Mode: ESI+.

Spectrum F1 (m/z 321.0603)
{"mz_array": [74.097,128.107,233.045,261.039,279.050,289.034,290.037,302.211,303.214,321.061], "intensity_array": [110,293,76,153,594,999,76,254,105,70], "ion": ["","","C12H9O5+","C13H9O6+","C13H11O7+","C14H9O7+","","","","C15H13O8+ precursor"]}
Assignment: Ion C15H13O8+, likely [M+H]+ of C15H12O8; structure open. (p = 0.83). RT = 138 s

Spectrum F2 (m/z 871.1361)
{"mz_array": [127.039,141.018,231.029,232.036,233.044,247.024,248.031,356.052,357.060,372.048], "intensity_array": [220,229,999,496,345,467,503,348,403,272], "ion": ["C6H7O3+","C6H5O4+","C12H7O5+","C12H8O5+•","C12H9O5+","C12H7O6+","C12H8O6+•","C18H12O8+•","C18H13O8+","C18H12O9+•"]}
Assignment: [M+H]+ of C42H30O21; a weak lead is Oc1cc(O)cc(Oc2c(O)cc(O)cc2Oc2c(O)cc(Oc3c(O)cc(O)cc3Oc3c(O)cc(Oc4c(O)cc(O)c(-c5c(O)cc(O)cc5O)c4O)cc3O)cc2O)c1 or something close to it. (p = 0.52). RT = 140 s

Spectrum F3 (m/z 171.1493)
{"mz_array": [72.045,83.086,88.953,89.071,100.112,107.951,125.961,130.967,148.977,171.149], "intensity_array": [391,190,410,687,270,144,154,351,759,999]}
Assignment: Ion C9H19N2O+, likely [M+H]+ of C9H18N2O; structure open. RT = 142 s

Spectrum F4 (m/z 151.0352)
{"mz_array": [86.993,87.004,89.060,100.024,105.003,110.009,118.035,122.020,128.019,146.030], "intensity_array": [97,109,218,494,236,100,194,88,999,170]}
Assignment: Reads as magnesium adduct ion (MgC5H7N2O2+). (p = 0.79). RT = 143 s

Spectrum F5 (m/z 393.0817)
{"mz_array": [86.097,149.024,191.034,192.037,207.029,209.045,221.045,223.060,249.039,267.050], "intensity_array": [92,87,999,43,351,51,46,79,569,551], "ion": ["","C8H5O3+","C10H7O4+","","C10H7O5+","C10H9O5+","C11H9O5+","C11H11O5+","C12H9O6+","C12H11O7+"]}
Assignment: Best ion formula, uncertain: C18H17O10+. (p = 0.79). RT = 143 s

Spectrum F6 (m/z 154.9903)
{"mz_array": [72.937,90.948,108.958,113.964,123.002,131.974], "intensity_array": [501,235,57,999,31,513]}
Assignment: Likely inorganic or metal-containing ion. (p = 0.80). RT = 144 s

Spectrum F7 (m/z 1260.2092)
{"mz_array": [127.039,231.029,232.037,233.044,247.024,248.032,249.039,250.047,356.053,357.061], "intensity_array": [285,999,539,304,550,344,213,225,294,581], "ion": ["C6H7O3+","C12H7O5+","C12H8O5+•","C12H9O5+","C12H7O6+","C12H8O6+•","C12H9O6+","C12H10O6+•","C18H12O8+•","C18H13O8+"]}
Assignment: Best ion formula, uncertain: C60H46NO30+. (p = 0.51). RT = 146 s

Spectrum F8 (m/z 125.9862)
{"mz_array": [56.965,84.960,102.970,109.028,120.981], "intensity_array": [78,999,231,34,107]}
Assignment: Reads as calcium adduct ion (CaC3H4NO2+). (p = 0.65). RT = 152 s

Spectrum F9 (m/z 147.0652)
{"mz_array": [64.928,69.034,83.049,84.045,85.029,103.039,111.044,123.964,124.015,147.065], "intensity_array": [152,820,337,202,337,315,154,999,364,754], "ion": ["","C4H5O+","C5H7O+","","C4H5O2+","C4H7O3+","C6H7O2+","","","C6H11O4+ precursor"]}
Assignment: The ion is C6H11O4+. (p = 1.00). RT = 152 s.
Candidates, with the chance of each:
  21% Isosorbide, OC1COC2C(O)COC12 as [M+H]+
  8% 1,5-anhydro-glucitol, OCC1OCC(O)C(O)C1O as [M+H-H2O]+
  7% Arabino-2-deoxyhexose, OCC1OC(O)CC(O)C1O as [M+H-H2O]+
  5% 2-[(1R)-1,2-dihydroxyethyl]oxolane-3,4-diol, OCC(O)C1OCC(O)C1O as [M+H-H2O]+
  3% 5-[(1R)-1,2-dihydroxyethyl]oxolane-2,4-diol, OCC(O)C1OC(O)CC1O as [M+H-H2O]+
  56% something else

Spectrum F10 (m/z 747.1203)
{"mz_array": [127.039,141.018,231.029,232.036,247.024,248.031,356.052,357.061,371.039,372.049], "intensity_array": [296,327,999,705,430,330,556,488,328,621], "ion": ["C6H7O3+","C6H5O4+","C12H7O5+","C12H8O5+•","C12H7O6+","C12H8O6+•","C18H12O8+•","C18H13O8+","C18H11O9+","C18H12O9+•"]}
Assignment: Best ion formula, uncertain: C36H27O18+. Likely class: Tannins. (p = 0.86). RT = 153 s

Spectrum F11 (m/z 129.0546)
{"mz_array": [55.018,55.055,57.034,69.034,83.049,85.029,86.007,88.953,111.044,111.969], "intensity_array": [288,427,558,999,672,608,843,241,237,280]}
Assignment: Neutral losses: H2O to 111.044, CH2O2 to 83.049, C2H4O2 to 69.034, C2H2O3 to 55.055. Low-mass fragments fit 85.029 C4H5O2+, 83.049 C5H7O+, 69.034 C4H5O+, 57.034 C3H5O+, 55.055 C4H7+, 55.018 C3H3O+. RT = 154 s

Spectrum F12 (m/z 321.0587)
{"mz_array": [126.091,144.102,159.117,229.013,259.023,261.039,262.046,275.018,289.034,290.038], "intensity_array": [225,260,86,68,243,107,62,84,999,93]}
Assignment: Neutral losses: CH4O to 289.034, C2H4O2 to 261.039. Formula candidates: C9H14N4O7P+, score 0.26. RT = 156 s

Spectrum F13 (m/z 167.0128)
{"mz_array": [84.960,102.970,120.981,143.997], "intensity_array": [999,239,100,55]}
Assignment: Likely inorganic or metal-containing ion. (p = 0.80). RT = 156 s

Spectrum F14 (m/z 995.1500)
{"mz_array": [127.039,203.033,231.029,232.037,233.045,247.024,248.031,250.047,356.053,357.060], "intensity_array": [265,211,999,538,251,388,448,206,395,619], "ion": ["C6H7O3+","C11H7O4+","C12H7O5+","C12H8O5+•","C12H9O5+","C12H7O6+","C12H8O6+•","C12H10O6+•","C18H12O8+•","C18H13O8+"]}
Assignment: Ion C48H35O24+, likely [M+H]+ of C48H34O24; structure open. (p = 0.83). RT = 157 s.
Candidates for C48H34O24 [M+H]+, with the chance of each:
  11% Octaphlorethol A, Oc1cc(O)cc(Oc2c(O)cc(Oc3c(O)cc(Oc4c(O)cc(Oc5cc(O)c(Oc6cc(O)c(Oc7cc(O)c(Oc8c(O)cc(O)cc8O)c(O)c7)c(O)c6)c(O)c5)cc4O)cc3O)cc2O)c1
  6% Oc1cc(O)cc(Oc2c(Oc3c(O)cc(Oc4c(O)cc(O)cc4O)c(-c4c(O)cc(O)cc4O)c3O)cc(O)cc2Oc2c(O)cc(Oc3c(O)cc(O)cc3O)c(-c3c(O)cc(O)cc3O)c2O)c1
  83% something else

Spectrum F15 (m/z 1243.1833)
{"mz_array": [127.039,231.029,232.036,233.045,247.024,248.032,250.048,355.044,356.053,357.061], "intensity_array": [298,999,565,353,526,331,208,184,254,535], "ion": ["C6H7O3+","C12H7O5+","C12H8O5+•","C12H9O5+","C12H7O6+","C12H8O6+•","C12H10O6+•","C18H11O8+","C18H12O8+•","C18H13O8+"]}
Assignment: Best ion formula, uncertain: C60H43O30+. Likely class: Tannins. (p = 0.81). RT = 158 s

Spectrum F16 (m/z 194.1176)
{"mz_array": [58.066,89.060,135.044,194.118], "intensity_array": [173,68,522,999], "ion": ["C3H8N+","","C8H7O2+","C11H16NO2+ precursor"]}
Assignment: Ion C11H16NO2+, likely [M]+ of C11H16NO2; structure open. (p = 0.87). RT = 159 s.
Candidates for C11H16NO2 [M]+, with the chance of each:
  57% (4-carboxyphenyl)methyl-trimethylazanium, C[N+](C)(C)Cc1ccc(C(=O)O)cc1
  6% (3-carboxyphenyl)methyl-trimethylazanium, C[N+](C)(C)Cc1cccc(C(=O)O)c1
  37% something else

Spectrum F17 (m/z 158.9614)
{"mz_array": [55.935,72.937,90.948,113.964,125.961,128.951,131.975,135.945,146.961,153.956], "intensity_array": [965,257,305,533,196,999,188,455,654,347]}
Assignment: Likely inorganic or metal-containing ion. (p = 0.80). RT = 161 s

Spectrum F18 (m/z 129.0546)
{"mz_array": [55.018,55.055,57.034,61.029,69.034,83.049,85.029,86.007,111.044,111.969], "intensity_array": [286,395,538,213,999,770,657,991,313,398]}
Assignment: Neutral losses: H2O to 111.044, CH2O2 to 83.049, C2H4O2 to 69.034, C2H2O3 to 55.055. Low-mass fragments fit 85.029 C4H5O2+, 83.049 C5H7O+, 69.034 C4H5O+, 61.029 C2H5O2+, 57.034 C3H5O+, 55.055 C4H7+, 55.018 C3H3O+. RT = 165 s

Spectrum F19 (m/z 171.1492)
{"mz_array": [72.045,83.086,88.953,89.071,100.112,111.044,130.967,142.146,148.977,171.149], "intensity_array": [456,211,393,685,426,212,315,189,694,999], "ion": ["C3H6NO+","C6H11+","","C3H9N2O+","C6H14N+","","","","","C9H19N2O+ precursor"]}
Assignment: Ion C9H19N2O+, likely [M+H]+ of C9H18N2O; structure open. (p = 0.89). RT = 167 s.
Candidates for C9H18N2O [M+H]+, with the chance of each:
  32% 3-Cyclohexyl-1,1-dimethylurea, CN(C)C(=O)NC1CCCCC1
  4% 1-Cyclohexyl-3-ethylurea, CCNC(=O)NC1CCCCC1
  64% something else

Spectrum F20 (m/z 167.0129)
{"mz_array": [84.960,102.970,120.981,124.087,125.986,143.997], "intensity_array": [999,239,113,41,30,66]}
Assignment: Likely inorganic or metal-containing ion. (p = 0.80). RT = 167 s

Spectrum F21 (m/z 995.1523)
{"mz_array": [127.039,231.029,232.037,233.044,247.024,248.031,249.039,250.048,356.053,357.061], "intensity_array": [329,999,664,312,567,402,205,225,426,526], "ion": ["C6H7O3+","C12H7O5+","C12H8O5+•","C12H9O5+","C12H7O6+","C12H8O6+•","C12H9O6+","C12H10O6+•","C18H12O8+•","C18H13O8+"]}
Assignment: Best ion formula, uncertain: C48H35O24+. (p = 0.83). RT = 167 s

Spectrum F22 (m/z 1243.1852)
{"mz_array": [127.039,231.029,232.037,233.045,247.024,248.031,250.047,337.034,356.053,357.061], "intensity_array": [188,999,572,314,538,367,201,189,162,489], "ion": ["C6H7O3+","C12H7O5+","C12H8O5+•","C12H9O5+","C12H7O6+","C12H8O6+•","C12H10O6+•","","C18H12O8+•","C18H13O8+"]}
Assignment: Ion C60H43O30+, likely [M+H]+ of C60H42O30; structure open. Likely class: Tannins. (p = 0.80). RT = 169 s

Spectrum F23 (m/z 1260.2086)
{"mz_array": [127.040,231.029,232.037,247.024,248.031,249.038,353.030,355.046,356.055,357.059], "intensity_array": [115,999,494,571,386,193,118,117,141,451], "ion": ["C6H7O3+","C12H7O5+","C12H8O5+•","C12H7O6+","C12H8O6+•","","","C18H11O8+","","C18H13O8+"]}
Assignment: Best ion formula, uncertain: C60H46NO30+. (p = 0.51). RT = 170 s

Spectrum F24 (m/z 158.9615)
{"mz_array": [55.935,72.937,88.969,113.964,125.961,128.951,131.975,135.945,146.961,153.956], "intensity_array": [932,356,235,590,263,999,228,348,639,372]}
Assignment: Likely inorganic or metal-containing ion. (p = 0.80). RT = 172 s

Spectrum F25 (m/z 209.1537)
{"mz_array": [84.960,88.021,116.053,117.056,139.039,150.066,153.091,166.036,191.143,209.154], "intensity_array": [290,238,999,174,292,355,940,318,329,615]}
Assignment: Best ion formula, uncertain: C13H21O2+. Much of the strong signal is not assigned to this ion. RT = 174 s

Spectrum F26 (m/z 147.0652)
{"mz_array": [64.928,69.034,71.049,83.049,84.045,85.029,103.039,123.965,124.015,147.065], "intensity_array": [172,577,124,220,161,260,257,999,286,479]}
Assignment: The ion is C6H11O4+. May be an in-source fragment. RT = 174 s

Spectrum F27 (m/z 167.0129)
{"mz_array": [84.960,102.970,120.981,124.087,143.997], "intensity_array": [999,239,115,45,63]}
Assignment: Likely inorganic or metal-containing ion. (p = 0.80). RT = 178 s

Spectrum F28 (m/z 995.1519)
{"mz_array": [127.039,141.018,231.029,232.036,233.045,247.023,248.031,356.052,357.061,372.048], "intensity_array": [313,180,999,628,189,395,394,348,594,220], "ion": ["C6H7O3+","C6H5O4+","C12H7O5+","C12H8O5+•","C12H9O5+","C12H7O6+","C12H8O6+•","C18H12O8+•","C18H13O8+","C18H12O9+•"]}
Assignment: Ion C48H35O24+, likely [M+H]+ of C48H34O24; structure open. (p = 0.83). RT = 178 s.
Candidates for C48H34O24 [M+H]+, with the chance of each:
  11% Octaphlorethol A, Oc1cc(O)cc(Oc2c(O)cc(Oc3c(O)cc(Oc4c(O)cc(Oc5cc(O)c(Oc6cc(O)c(Oc7cc(O)c(Oc8c(O)cc(O)cc8O)c(O)c7)c(O)c6)c(O)c5)cc4O)cc3O)cc2O)c1
  6% Oc1cc(O)cc(Oc2c(Oc3c(O)cc(Oc4c(O)cc(O)cc4O)c(-c4c(O)cc(O)cc4O)c3O)cc(O)cc2Oc2c(O)cc(Oc3c(O)cc(O)cc3O)c(-c3c(O)cc(O)cc3O)c2O)c1
  83% something else

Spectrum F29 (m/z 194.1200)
{"mz_array": [58.066,89.060,111.968,135.044,162.055,194.118], "intensity_array": [172,62,20,552,17,999], "ion": ["C3H8N+","","","C8H7O2+","","C11H16NO2+ precursor"]}
Assignment: Ion C11H16NO2+, likely [M+H]+ of C11H15NO2; structure open. (p = 0.83). RT = 181 s.
Candidates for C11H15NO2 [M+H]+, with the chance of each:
  20% Butyl 4-aminobenzoate, CCCCOC(=O)c1ccc(N)cc1
  4% pentyl pyridine-4-carboxylate, CCCCCOC(=O)c1ccncc1
  76% something else

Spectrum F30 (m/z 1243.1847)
{"mz_array": [127.039,231.029,232.036,233.044,247.024,248.032,249.039,250.048,356.053,357.061], "intensity_array": [230,999,479,274,452,387,209,229,187,405], "ion": ["C6H7O3+","C12H7O5+","C12H8O5+•","C12H9O5+","C12H7O6+","C12H8O6+•","C12H9O6+","C12H10O6+•","C18H12O8+•","C18H13O8+"]}
Assignment: Ion C60H43O30+, likely [M+H]+ of C60H42O30; structure open. Likely class: Tannins. (p = 0.80). RT = 182 s

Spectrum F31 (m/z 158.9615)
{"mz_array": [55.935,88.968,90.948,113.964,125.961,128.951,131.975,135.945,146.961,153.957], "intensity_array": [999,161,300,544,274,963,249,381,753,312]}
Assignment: Likely inorganic or metal-containing ion. (p = 0.80). RT = 183 s

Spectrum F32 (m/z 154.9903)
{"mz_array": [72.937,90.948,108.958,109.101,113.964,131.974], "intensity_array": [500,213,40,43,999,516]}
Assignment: Likely inorganic or metal-containing ion. (p = 0.80). RT = 184 s

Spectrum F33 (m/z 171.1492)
{"mz_array": [72.045,83.086,88.953,89.071,100.112,130.061,130.966,142.146,148.977,171.149], "intensity_array": [512,165,169,803,500,125,196,193,331,999], "ion": ["C3H6NO+","C6H11+","","C3H9N2O+","C6H14N+","","","","","C9H19N2O+ precursor"]}
Assignment: Ion C9H19N2O+, likely [M+H]+ of C9H18N2O; structure open. (p = 0.89). RT = 189 s.
Candidates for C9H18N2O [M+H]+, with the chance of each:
  32% 3-Cyclohexyl-1,1-dimethylurea, CN(C)C(=O)NC1CCCCC1
  4% 1-Cyclohexyl-3-ethylurea, CCNC(=O)NC1CCCCC1
  64% something else

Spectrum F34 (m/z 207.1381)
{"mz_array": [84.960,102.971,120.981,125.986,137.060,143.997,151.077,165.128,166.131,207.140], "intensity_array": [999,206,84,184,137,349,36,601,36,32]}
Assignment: Best ion formula, uncertain: C13H19O2+. This scan alone may not settle the call. Much of the strong signal is not assigned to this ion. RT = 190 s

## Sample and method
Source given for the study: environmental samples
MS platform: Q Exactive
Study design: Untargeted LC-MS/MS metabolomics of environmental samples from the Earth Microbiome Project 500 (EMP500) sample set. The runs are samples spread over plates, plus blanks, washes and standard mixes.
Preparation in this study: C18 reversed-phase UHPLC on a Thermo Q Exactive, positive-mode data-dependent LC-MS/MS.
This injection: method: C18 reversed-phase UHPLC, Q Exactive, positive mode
Data set: EMP 500 Metabolomics
